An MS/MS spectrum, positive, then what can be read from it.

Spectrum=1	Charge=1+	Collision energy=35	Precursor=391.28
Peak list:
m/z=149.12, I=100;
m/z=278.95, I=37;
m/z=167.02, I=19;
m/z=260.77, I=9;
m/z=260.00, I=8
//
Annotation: Likely siloxane background ion. This scan alone may not settle the call. RT 445 s.

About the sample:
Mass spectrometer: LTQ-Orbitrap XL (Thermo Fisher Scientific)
This injection: blank or medium control
Study: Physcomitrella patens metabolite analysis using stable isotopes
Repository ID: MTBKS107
